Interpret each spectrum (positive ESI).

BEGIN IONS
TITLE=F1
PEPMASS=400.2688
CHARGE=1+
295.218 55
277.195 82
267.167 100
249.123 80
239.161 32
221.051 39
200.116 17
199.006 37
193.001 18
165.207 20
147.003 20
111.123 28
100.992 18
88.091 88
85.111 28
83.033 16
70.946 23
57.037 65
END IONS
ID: Ion formula probably C21H38NO6+. Some main peaks are unassigned, so the spectrum may be mixed. RT 42.4 min.

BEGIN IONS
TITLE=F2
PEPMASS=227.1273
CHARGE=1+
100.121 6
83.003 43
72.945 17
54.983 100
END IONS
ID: Ion formula probably C12H19O4+. This scan alone may not settle the call. Some main peaks are unassigned, so the spectrum may be mixed. RT 42.4 min.

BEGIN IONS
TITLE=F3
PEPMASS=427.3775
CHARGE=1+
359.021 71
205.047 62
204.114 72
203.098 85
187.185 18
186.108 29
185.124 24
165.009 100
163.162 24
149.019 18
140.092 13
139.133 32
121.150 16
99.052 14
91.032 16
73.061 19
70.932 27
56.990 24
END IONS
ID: Ion formula probably C26H51O4+. This scan alone may not settle the call. Some main peaks are unassigned, so the spectrum may be mixed. RT 42.4 min.

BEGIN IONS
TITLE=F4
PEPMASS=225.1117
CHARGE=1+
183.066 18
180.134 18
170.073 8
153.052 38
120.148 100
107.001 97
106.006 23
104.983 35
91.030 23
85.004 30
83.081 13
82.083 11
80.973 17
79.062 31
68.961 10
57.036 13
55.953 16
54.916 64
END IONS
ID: Ion formula probably C12H17O4+. This scan alone may not settle the call. Some main peaks are unassigned, so the spectrum may be mixed. RT 42.4 min.

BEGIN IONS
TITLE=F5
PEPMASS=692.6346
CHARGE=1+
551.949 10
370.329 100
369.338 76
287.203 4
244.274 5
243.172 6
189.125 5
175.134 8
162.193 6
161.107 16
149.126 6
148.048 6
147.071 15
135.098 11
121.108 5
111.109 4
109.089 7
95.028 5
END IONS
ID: Ion formula C47H82NO2+; adduct and structure open. This scan alone may not settle the call. Some main peaks are unassigned, so the spectrum may be mixed. RT 42.4 min.

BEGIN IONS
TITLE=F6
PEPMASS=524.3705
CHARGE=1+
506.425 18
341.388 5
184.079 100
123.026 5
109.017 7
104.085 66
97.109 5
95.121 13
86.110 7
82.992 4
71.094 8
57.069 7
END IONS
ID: Ion formula probably C26H55NO7P+. This scan alone may not settle the call. Some main peaks are unassigned, so the spectrum may be mixed. RT 42.4 min.

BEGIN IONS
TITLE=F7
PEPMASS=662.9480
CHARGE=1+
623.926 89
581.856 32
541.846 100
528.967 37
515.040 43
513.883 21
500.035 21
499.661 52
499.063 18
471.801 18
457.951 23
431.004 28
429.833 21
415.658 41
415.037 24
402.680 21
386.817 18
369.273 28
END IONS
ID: Likely inorganic or metal-containing ion. Estimated probability 0.65. RT 42.4 min.

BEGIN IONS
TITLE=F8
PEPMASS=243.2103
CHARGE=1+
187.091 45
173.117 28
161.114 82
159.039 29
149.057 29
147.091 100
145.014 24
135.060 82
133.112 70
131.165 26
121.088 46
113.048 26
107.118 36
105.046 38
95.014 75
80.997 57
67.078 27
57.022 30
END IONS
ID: Ion formula probably C18H27+. This scan alone may not settle the call. Some main peaks are unassigned, so the spectrum may be mixed. RT 42.4 min.

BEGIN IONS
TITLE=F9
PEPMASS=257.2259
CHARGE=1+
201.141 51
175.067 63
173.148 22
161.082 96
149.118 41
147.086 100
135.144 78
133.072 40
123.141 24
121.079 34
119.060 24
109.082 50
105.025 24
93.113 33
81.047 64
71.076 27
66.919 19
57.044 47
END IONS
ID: Not annotated. RT 42.4 min.

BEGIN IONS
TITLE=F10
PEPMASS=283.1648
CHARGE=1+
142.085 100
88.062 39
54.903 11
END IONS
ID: Ion formula probably C14H23N2O4+. This scan alone may not settle the call. Estimated probability 0.73. RT 42.4 min.
Fragment ions: 142.085 = C7H12NO2+

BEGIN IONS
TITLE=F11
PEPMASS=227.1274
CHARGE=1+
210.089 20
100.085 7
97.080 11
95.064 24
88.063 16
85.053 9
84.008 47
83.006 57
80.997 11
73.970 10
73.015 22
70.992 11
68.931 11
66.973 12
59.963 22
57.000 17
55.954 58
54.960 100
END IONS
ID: Ion formula probably C12H19O4+. This scan alone may not settle the call. Some main peaks are unassigned, so the spectrum may be mixed. RT 42.4 min.

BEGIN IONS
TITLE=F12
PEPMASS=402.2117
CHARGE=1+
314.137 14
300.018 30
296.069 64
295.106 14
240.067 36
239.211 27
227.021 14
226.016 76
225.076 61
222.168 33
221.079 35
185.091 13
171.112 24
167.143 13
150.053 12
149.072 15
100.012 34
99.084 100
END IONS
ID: Likely siloxane background ion. This scan alone may not settle the call. Estimated probability 0.93. RT 42.4 min.

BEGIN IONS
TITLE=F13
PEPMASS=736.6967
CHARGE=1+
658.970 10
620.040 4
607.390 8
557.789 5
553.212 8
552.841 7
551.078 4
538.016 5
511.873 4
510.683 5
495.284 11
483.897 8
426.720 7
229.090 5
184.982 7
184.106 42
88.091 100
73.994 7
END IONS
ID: Ion formula probably C50H90NO2+. Some main peaks are unassigned, so the spectrum may be mixed. RT 42.4 min.

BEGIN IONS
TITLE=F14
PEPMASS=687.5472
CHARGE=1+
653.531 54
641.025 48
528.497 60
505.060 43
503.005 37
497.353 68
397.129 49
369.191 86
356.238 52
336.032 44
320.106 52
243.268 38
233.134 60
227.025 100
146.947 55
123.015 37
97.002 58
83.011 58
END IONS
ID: Ion formula probably C45H76KO2+. This ion alone may not settle the call. Some main peaks are unassigned, so the spectrum may be mixed. RT 42.4 min.

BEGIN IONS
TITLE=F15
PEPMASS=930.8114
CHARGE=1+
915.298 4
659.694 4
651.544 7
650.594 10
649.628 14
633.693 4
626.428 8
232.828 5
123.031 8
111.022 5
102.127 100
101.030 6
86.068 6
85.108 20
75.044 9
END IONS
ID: No annotation. RT 42.4 min.

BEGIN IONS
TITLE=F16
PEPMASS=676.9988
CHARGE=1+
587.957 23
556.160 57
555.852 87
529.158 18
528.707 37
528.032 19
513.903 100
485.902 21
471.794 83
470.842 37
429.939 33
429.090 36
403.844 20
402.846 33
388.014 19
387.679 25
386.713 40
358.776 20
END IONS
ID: Likely inorganic or metal-containing ion. Estimated probability 0.65. RT 42.4 min.

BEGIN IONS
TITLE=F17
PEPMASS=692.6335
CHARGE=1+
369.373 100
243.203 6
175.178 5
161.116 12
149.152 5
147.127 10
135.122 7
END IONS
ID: Ion C47H82NO2+, likely [M+NH4]+ of C47H78O2; structure open. This scan alone may not settle the call. Estimated probability 0.92. RT 42.4 min.
Fragment ions: 369.373 = C24H49O2+

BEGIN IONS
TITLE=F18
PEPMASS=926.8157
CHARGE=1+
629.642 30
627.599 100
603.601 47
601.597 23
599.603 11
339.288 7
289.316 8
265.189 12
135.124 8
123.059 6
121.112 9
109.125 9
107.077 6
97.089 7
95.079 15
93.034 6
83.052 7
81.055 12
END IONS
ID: Ion formula probably C59H108NO6+. RT 42.4 min.

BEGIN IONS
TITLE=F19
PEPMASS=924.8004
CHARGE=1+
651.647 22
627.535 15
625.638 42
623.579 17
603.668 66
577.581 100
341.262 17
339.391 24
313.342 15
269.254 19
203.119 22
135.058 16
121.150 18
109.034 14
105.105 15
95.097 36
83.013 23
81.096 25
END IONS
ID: Ion formula probably C59H106NO6+. RT 42.4 min.

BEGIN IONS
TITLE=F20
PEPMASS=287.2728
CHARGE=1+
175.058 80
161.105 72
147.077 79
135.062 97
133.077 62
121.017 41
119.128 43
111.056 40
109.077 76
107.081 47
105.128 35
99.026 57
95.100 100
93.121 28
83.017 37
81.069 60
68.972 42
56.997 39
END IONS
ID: Unknown. RT 42.4 min.

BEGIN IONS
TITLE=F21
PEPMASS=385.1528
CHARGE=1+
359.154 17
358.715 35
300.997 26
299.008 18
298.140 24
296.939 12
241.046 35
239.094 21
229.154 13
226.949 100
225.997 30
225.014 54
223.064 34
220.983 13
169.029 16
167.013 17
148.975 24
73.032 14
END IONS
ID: Mass differences fit C6H10O4 to 239.094. RT 42.4 min.

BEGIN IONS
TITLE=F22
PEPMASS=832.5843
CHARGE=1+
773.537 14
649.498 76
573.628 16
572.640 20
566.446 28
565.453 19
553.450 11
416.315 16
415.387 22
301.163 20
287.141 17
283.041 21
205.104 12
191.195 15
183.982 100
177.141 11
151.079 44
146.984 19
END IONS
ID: Ion formula probably C48H83NO8P+. This scan alone may not settle the call. RT 42.4 min.

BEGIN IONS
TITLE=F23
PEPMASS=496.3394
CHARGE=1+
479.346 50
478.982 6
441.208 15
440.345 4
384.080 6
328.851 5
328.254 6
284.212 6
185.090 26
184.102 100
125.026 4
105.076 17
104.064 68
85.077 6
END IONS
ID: Ion formula C24H51NO7P+; adduct and structure open. This scan alone may not settle the call. Some main peaks are unassigned, so the spectrum may be mixed. RT 42.4 min.

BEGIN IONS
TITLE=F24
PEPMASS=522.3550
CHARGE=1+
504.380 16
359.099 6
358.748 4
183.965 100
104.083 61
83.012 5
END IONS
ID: Ion formula probably C26H53NO7P+. This scan alone may not settle the call. RT 42.4 min.

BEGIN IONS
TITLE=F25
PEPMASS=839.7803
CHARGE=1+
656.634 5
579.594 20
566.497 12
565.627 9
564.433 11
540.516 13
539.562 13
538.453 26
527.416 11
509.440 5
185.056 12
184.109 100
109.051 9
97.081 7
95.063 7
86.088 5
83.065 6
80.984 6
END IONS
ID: Ion formula probably C51H103N2O6+. This ion alone may not settle the call. Estimated probability 0.77. RT 42.4 min.
Fragment ions: 565.627 = C39H81O+ | 185.056 = C7H9N2O4+

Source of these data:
Species: Homo sapiens
MS platform: Orbitrap Eclipse
Method: MS/MS in quadrupole linear ion trap
Material: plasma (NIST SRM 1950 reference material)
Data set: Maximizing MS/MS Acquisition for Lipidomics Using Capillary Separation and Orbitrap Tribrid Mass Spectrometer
